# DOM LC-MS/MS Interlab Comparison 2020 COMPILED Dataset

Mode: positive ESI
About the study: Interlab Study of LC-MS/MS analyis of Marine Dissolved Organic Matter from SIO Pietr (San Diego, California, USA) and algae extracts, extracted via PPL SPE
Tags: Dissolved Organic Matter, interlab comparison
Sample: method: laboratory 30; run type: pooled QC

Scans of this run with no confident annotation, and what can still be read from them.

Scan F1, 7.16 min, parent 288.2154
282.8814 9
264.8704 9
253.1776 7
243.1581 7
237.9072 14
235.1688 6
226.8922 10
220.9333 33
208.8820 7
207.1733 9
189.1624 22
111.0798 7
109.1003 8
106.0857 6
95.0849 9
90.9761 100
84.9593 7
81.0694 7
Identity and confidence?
Ion formula probably C15H30NO4+. Some main peaks are unassigned, so the spectrum may be mixed.

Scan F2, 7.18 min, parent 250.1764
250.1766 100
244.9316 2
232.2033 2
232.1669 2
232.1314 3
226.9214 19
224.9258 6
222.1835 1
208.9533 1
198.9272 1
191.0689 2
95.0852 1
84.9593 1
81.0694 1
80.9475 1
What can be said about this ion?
The ion is C13H25NNaO2+. Another ion of the same compound would help confirm this.

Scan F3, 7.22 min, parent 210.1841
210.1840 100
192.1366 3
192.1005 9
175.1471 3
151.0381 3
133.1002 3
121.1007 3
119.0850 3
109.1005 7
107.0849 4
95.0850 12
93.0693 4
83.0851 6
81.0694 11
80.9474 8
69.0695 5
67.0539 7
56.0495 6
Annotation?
Ion formula probably C13H24NO+.
Peak formulas, by exact mass: 56.0495 C3H6N+ (loss of C10H18O); 67.0539 C5H7+ (loss of C8H17NO); 69.0695 C5H9+ (loss of C8H15NO); 81.0694 C6H9+ (loss of C7H15NO); 83.0851 C6H11+ (loss of C7H13NO); 93.0693 C7H9+ (loss of C6H15NO); 95.0850 C7H11+ (loss of C6H13NO); 107.0849 C8H11+ (loss of C5H13NO); 109.1005 C8H13+ (loss of C5H11NO); 121.1007 C9H13+ (loss of C4H11NO); 133.1002 C10H13+ (loss of C3H11NO); 175.1471 C13H19+ (loss of H2O + NH3); 210.1840 precursor

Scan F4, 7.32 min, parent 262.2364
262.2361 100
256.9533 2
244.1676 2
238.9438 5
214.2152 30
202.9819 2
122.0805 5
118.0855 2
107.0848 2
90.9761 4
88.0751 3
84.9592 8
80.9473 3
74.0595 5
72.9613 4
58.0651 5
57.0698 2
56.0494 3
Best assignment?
[M+H]+ of C14H31NO3; a weak lead is N,N-bis(2-hydroxyethyl)decan-1-amine oxide, CCCCCCCCCC[N+]([O-])(CCO)CCO or something close to it.
Peak formulas, by exact mass: 56.0494 C3H6N+; 57.0698 C4H9+; 58.0651 C3H8N+; 74.0595 C3H8NO+ (loss of C11H24O2); 88.0751 C4H10NO+ (loss of C10H22O2); 107.0848 C8H11+ (loss of C6H21NO3); 118.0855 C5H12NO2+ (loss of C9H20O); 122.0805 C4H12NO3+ (loss of C10H20); 214.2152 C13H28NO+ (loss of CH4O2); 262.2361 precursor
Ranked candidates for C14H31NO3 [M+H]+: 0.58 N,N-bis(2-hydroxyethyl)decan-1-amine oxide, CCCCCCCCCC[N+]([O-])(CCO)CCO; 0.42 something else

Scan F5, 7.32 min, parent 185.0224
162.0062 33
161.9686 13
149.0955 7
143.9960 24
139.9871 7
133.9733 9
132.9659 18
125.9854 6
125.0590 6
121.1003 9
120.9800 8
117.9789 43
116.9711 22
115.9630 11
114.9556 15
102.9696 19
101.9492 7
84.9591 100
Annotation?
Likely inorganic or metal-containing ion. This scan alone may not settle the call.

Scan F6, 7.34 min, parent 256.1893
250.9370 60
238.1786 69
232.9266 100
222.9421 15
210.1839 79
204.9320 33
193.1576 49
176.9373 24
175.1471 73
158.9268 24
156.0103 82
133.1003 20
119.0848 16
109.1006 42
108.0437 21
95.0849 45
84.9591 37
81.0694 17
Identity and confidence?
The ion is C14H26NO3+.
Peak formulas, by exact mass: 81.0694 C6H9+ (loss of C8H17NO3); 95.0849 C7H11+ (loss of C7H15NO3); 108.0437 C6H6NO+ (loss of C8H20O2); 109.1006 C8H13+ (loss of C6H13NO3); 119.0848 C9H11+ (loss of C5H15NO3); 133.1003 C10H13+ (loss of C4H13NO3); 175.1471 C13H19+ (loss of CH7NO3); 193.1576 C13H21O+ (loss of CH5NO2); 210.1839 C13H24NO+ (loss of CH2O2); 238.1786 C14H24NO2+ (loss of H2O)

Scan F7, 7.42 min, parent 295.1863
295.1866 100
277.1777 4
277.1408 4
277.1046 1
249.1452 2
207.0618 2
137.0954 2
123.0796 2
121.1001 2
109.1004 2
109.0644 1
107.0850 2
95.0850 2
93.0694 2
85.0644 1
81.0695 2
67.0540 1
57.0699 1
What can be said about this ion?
Mass differences fit C2H6O to 249.1452. Fragments with one fitting formula: 109.1004 C8H13+, 95.0850 C7H11+, 93.0694 C7H9+, 85.0644 C5H9O+, 81.0695 C6H9+, 67.0540 C5H7+, 57.0699 C4H9+.

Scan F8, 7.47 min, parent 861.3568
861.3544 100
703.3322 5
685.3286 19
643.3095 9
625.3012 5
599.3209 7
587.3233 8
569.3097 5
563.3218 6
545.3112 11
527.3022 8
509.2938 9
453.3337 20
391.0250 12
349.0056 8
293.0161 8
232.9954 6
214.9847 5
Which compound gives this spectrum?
Unassigned.

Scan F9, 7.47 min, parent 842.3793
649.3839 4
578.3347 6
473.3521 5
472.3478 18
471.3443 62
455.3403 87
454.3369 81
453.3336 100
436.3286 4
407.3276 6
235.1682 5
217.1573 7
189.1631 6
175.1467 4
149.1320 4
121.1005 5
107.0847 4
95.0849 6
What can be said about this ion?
Fragments with one fitting formula: 121.1005 C9H13+, 95.0849 C7H11+.

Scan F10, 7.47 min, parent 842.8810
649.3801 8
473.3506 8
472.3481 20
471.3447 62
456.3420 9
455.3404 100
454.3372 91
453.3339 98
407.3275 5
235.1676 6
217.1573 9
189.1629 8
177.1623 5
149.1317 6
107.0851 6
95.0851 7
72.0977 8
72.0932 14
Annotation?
Fragments with one fitting formula: 149.1317 C11H17+, 107.0851 C8H11+, 95.0851 C7H11+.

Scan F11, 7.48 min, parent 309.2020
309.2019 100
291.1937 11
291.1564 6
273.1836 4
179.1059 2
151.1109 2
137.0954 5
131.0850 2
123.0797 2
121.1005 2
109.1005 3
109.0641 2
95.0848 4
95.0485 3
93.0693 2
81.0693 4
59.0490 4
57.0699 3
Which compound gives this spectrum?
Ion formula probably C16H30NaO4+. The call may need more than this one scan.
Peak formulas, by exact mass: 57.0699 C4H9+; 59.0490 C3H7O+; 81.0693 C6H9+; 93.0693 C7H9+; 95.0485 C6H7O+; 95.0848 C7H11+; 109.0641 C7H9O+; 109.1005 C8H13+; 121.1005 C9H13+ (loss of C7H17NaO4); 123.0797 C8H11O+ (loss of C8H19NaO3); 131.0850 C10H11+ (loss of C6H19NaO4); 137.0954 C9H13O+ (loss of C7H17NaO3); 151.1109 C10H15O+ (loss of C6H15NaO3); 309.2019 precursor

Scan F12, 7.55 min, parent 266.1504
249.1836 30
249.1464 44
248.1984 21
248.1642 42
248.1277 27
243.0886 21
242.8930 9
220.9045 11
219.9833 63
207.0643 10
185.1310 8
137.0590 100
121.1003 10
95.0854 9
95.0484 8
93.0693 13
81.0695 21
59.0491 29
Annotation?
The ion is C13H25KNO2+. Another ion of the same compound would help confirm this.

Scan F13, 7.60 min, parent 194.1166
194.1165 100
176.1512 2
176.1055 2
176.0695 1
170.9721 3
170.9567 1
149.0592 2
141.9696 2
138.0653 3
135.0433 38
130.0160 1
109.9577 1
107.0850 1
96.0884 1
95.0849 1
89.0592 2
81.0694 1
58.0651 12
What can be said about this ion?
Ion C11H16NO2+, likely [M]+ of C11H16NO2; structure open.
Peak formulas, by exact mass: 58.0651 C3H8N+ (loss of C8H8O2); 135.0433 C8H7O2+ (loss of C3H9N); 149.0592 C9H9O2+ (loss of C2H7N); 176.1055 C11H14NO+ (loss of H2O); 194.1165 precursor
Ranked candidates for C11H16NO2 [M]+: 0.51 (4-carboxyphenyl)methyl-trimethylazanium, C[N+](C)(C)Cc1ccc(C(=O)O)cc1; 0.06 (3-carboxyphenyl)methyl-trimethylazanium, C[N+](C)(C)Cc1cccc(C(=O)O)c1; 0.43 something else

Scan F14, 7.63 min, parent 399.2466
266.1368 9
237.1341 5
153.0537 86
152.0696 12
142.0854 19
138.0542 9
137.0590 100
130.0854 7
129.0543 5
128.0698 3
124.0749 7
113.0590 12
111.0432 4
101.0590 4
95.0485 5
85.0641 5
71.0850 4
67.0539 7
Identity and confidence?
Ion formula probably C20H35N2O6+.
Peak formulas, by exact mass: 67.0539 C5H7+; 71.0850 C5H11+; 85.0641 C5H9O+; 95.0485 C6H7O+; 113.0590 C6H9O2+; 124.0749 C7H10NO+; 129.0543 C6H9O3+; 130.0854 C6H12NO2+; 137.0590 C8H9O2+; 138.0542 C7H8NO2+; 142.0854 C7H12NO2+; 152.0696 C8H10NO2+; 153.0537 C8H9O3+; 266.1368 C14H20NO4+ (loss of C6H15NO2)

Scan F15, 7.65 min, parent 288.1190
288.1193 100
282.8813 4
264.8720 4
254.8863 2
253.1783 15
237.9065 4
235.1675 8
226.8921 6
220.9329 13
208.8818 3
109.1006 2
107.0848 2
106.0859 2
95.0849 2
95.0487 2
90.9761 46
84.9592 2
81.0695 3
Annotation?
Fragments with one fitting formula: 95.0849 C7H11+, 81.0695 C6H9+.

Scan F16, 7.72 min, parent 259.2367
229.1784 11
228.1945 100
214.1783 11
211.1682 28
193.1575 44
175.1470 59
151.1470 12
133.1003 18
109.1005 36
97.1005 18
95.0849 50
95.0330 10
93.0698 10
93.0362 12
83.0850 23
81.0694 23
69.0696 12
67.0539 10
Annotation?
Ion formula probably C14H31N2O2+. The call may need more than this one scan.
Peak formulas, by exact mass: 67.0539 C5H7+ (loss of C9H24N2O2); 69.0696 C5H9+ (loss of C9H22N2O2); 81.0694 C6H9+ (loss of C8H22N2O2); 83.0850 C6H11+ (loss of C8H20N2O2); 93.0698 C7H9+ (loss of C7H22N2O2); 95.0849 C7H11+ (loss of C7H20N2O2); 97.1005 C7H13+ (loss of C7H18N2O2); 109.1005 C8H13+ (loss of C6H18N2O2); 133.1003 C10H13+ (loss of C4H18N2O2); 151.1470 C11H19+ (loss of C3H12N2O2); 214.1783 C12H24NO2+ (loss of C2H7N); 228.1945 C13H26NO2+ (loss of CH5N)

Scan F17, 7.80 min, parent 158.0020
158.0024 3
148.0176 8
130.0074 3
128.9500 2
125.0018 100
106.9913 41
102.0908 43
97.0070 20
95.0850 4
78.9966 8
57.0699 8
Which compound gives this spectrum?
Unassigned.

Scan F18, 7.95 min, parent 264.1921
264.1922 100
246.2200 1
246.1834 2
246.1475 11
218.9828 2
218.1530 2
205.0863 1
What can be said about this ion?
The ion is C14H27NNaO2+. Another ion of the same compound would help confirm this.

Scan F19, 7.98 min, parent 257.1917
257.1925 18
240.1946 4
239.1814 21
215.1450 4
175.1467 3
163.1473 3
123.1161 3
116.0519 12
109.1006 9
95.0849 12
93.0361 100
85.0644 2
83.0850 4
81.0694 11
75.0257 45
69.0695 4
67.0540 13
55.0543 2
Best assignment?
Likely aluminium adduct ion: AlC13H28NO2+.

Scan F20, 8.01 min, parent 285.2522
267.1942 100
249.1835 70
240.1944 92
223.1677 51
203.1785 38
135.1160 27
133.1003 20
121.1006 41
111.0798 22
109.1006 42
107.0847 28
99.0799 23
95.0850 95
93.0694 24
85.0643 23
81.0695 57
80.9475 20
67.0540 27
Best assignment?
The ion is C16H33N2O2+. Another ion of the same compound would help confirm this.
Peak formulas, by exact mass: 67.0540 C5H7+; 81.0695 C6H9+; 85.0643 C5H9O+; 93.0694 C7H9+ (loss of C9H24N2O2); 95.0850 C7H11+ (loss of C9H22N2O2); 99.0799 C6H11O+ (loss of C10H22N2O); 107.0847 C8H11+ (loss of C8H22N2O2); 109.1006 C8H13+ (loss of C8H20N2O2); 111.0798 C7H11O+ (loss of C9H22N2O); 121.1006 C9H13+ (loss of C7H20N2O2); 133.1003 C10H13+ (loss of C6H20N2O2); 135.1160 C10H15+ (loss of C6H18N2O2); 203.1785 C15H23+ (loss of CH10N2O2); 240.1944 C14H26NO2+ (loss of C2H7N)

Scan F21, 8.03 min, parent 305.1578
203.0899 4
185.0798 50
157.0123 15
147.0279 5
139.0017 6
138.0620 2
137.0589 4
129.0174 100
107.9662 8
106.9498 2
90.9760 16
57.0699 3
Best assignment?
[M+H]+ of C14H24O7; a weak lead is 5-butoxy-3-butoxycarbonyl-3-hydroxy-5-oxopentanoic acid, CCCCOC(=O)CC(O)(CC(=O)O)C(=O)OCCCC or something close to it. Class: Carboxylic acids and derivatives.
Peak formulas, by exact mass: 129.0174 C5H5O4+ (loss of C9H20O3); 147.0279 C5H7O5+ (loss of C9H18O2); 157.0123 C6H5O5+ (loss of C8H20O2); 185.0798 C9H13O4+ (loss of C5H12O3)
Ranked candidates for C14H24O7 [M+H]+: 0.19 5-butoxy-3-butoxycarbonyl-3-hydroxy-5-oxopentanoic acid, CCCCOC(=O)CC(O)(CC(=O)O)C(=O)OCCCC; 0.19 1,3-Dibutyl citrate, CCCCOC(=O)CC(O)(CC(=O)OCCCC)C(=O)O; 0.03 CCCCOC(=O)CC(O)(CC(=O)OCC)C(=O)OCC; 0.59 something else

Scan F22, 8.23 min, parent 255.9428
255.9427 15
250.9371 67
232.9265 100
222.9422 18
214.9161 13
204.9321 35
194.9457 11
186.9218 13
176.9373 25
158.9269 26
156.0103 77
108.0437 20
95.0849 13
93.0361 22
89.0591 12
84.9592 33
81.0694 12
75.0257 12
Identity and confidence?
Likely inorganic or metal-containing ion. This scan alone may not settle the call.

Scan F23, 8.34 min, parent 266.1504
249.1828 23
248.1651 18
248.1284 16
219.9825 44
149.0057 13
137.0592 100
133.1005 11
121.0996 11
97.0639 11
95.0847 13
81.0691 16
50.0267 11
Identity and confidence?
The ion is C13H25KNO2+. Another ion of the same compound would help confirm this.

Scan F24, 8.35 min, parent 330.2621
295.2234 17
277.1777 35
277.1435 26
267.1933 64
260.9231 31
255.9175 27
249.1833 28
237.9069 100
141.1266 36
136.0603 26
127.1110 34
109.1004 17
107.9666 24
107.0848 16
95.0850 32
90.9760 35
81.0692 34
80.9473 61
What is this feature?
Ion formula probably C18H36NO4+.

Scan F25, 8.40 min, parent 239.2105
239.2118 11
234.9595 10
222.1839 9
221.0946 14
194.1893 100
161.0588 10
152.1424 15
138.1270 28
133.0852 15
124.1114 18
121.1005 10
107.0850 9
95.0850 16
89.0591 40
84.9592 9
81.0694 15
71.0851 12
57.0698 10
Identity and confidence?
Ion formula probably C14H27N2O+.
Peak formulas, by exact mass: 57.0698 C4H9+ (loss of C10H18N2O); 71.0851 C5H11+ (loss of C9H16N2O); 81.0694 C6H9+ (loss of C8H18N2O); 95.0850 C7H11+ (loss of C7H16N2O); 107.0850 C8H11+ (loss of C6H16N2O); 121.1005 C9H13+ (loss of C5H14N2O); 124.1114 C8H14N+ (loss of C6H13NO); 138.1270 C9H16N+ (loss of C5H11NO); 152.1424 C10H18N+ (loss of C4H9NO); 194.1893 C13H24N+ (loss of CH3NO); 222.1839 C14H24NO+ (loss of NH3); 239.2118 precursor
